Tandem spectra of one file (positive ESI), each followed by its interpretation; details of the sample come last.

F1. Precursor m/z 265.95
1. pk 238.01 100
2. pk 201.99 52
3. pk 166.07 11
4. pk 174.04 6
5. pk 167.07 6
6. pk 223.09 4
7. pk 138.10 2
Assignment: Likely inorganic or metal-containing ion. This scan alone may not settle the call. Retention time: 3356 s. Collision energy 35.

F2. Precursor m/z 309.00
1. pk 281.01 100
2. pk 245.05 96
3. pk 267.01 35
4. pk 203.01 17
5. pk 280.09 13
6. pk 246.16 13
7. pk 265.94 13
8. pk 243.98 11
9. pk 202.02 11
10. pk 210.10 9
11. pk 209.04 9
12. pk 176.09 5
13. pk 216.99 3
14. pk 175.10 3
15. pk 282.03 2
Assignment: Likely inorganic or metal-containing ion. This scan alone may not settle the call. Retention time: 3356 s. Collision energy 35.

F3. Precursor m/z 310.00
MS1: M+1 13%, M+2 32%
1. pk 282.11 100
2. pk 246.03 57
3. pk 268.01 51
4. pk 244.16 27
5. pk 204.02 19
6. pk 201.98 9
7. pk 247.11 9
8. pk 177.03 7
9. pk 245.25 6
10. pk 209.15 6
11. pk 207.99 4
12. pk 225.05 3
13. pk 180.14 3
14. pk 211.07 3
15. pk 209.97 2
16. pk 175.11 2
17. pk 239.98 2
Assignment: Likely inorganic or metal-containing ion. This scan alone may not settle the call. Retention time: 3356 s. Collision energy 35.

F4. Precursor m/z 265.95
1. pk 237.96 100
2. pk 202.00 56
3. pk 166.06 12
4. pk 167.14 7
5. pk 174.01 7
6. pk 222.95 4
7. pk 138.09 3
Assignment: Likely inorganic or metal-containing ion. This scan alone may not settle the call. Retention time: 3357 s. Collision energy 35.

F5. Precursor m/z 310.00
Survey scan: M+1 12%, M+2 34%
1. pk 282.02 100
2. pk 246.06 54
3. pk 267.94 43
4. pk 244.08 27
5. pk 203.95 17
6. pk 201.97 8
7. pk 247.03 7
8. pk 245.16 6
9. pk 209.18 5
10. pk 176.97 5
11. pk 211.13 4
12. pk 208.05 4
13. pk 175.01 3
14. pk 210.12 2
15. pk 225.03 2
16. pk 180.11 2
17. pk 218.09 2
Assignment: Likely inorganic or metal-containing ion. This scan alone may not settle the call. Retention time: 3358 s. Collision energy 35.

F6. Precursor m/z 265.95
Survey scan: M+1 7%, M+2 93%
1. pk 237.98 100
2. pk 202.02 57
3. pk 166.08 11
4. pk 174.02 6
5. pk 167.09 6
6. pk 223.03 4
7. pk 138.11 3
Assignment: Likely inorganic or metal-containing ion. This scan alone may not settle the call. Retention time: 3359 s. Collision energy 35.

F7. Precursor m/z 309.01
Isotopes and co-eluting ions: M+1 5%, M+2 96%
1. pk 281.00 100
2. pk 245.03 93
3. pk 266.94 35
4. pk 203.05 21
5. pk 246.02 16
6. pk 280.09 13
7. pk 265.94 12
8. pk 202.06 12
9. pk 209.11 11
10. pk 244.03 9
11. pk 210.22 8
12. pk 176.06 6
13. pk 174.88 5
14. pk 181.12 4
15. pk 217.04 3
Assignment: Likely inorganic or metal-containing ion. This scan alone may not settle the call. Retention time: 3359 s. Collision energy 35.

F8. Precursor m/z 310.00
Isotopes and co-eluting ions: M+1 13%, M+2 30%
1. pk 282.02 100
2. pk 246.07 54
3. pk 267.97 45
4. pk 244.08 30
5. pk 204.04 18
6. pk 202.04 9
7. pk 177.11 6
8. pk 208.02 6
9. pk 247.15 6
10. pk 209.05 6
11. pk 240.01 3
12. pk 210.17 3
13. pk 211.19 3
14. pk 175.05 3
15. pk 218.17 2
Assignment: Likely inorganic or metal-containing ion. This scan alone may not settle the call. Retention time: 3360 s. Collision energy 35.

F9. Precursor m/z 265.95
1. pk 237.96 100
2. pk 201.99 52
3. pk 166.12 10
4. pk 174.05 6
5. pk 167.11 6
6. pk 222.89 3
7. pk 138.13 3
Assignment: Likely inorganic or metal-containing ion. This scan alone may not settle the call. Retention time: 3360 s. Collision energy 35.

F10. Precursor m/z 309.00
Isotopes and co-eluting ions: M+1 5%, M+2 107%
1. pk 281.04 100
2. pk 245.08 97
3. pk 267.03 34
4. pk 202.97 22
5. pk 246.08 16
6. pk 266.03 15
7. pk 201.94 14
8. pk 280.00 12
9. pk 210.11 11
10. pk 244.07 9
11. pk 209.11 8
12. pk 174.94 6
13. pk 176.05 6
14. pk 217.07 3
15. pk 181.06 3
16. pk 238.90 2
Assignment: Likely inorganic or metal-containing ion. This scan alone may not settle the call. Retention time: 3360 s. Collision energy 35.

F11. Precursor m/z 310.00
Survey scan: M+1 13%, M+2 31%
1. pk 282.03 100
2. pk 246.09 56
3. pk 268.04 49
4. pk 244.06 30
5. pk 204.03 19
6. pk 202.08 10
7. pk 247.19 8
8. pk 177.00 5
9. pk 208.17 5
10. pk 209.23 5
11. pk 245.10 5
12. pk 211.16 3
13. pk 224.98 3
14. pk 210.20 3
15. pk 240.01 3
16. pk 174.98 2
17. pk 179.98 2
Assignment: Likely inorganic or metal-containing ion. This scan alone may not settle the call. Retention time: 3361 s. Collision energy 35.

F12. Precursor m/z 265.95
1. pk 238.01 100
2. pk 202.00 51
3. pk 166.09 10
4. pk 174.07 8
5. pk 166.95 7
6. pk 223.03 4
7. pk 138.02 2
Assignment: Likely inorganic or metal-containing ion. This scan alone may not settle the call. Retention time: 3362 s. Collision energy 35.

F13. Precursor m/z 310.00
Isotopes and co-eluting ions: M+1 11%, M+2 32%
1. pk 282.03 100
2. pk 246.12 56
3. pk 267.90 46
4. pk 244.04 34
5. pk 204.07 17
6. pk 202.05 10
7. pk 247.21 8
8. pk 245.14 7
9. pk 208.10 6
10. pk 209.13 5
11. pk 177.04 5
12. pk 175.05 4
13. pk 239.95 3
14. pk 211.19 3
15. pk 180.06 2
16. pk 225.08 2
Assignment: Likely inorganic or metal-containing ion. This scan alone may not settle the call. Retention time: 3363 s. Collision energy 35.

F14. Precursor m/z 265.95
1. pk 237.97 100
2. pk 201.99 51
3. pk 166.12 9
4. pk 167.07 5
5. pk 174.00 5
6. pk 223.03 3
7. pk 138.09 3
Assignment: Likely inorganic or metal-containing ion. This scan alone may not settle the call. Retention time: 3363 s. Collision energy 35.

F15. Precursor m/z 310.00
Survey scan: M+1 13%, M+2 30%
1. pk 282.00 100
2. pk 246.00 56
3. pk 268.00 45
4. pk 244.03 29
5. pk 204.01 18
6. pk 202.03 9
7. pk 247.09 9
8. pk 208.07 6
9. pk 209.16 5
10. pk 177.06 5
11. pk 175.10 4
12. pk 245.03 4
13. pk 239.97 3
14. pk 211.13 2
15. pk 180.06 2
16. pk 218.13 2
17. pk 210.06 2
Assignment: Likely inorganic or metal-containing ion. This scan alone may not settle the call. Retention time: 3364 s. Collision energy 35.

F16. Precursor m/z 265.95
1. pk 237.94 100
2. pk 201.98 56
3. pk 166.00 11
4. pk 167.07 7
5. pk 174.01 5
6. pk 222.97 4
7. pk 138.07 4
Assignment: Likely inorganic or metal-containing ion. This scan alone may not settle the call. Retention time: 3365 s. Collision energy 35.

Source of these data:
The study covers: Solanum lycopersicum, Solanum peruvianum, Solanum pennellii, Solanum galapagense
MS platform: LTQ-FT (Thermo Fisher Scientific)
Sample: cultivar: LA1589; tissue: fruit; organism: Solanum pimpinellifolium
Dataset: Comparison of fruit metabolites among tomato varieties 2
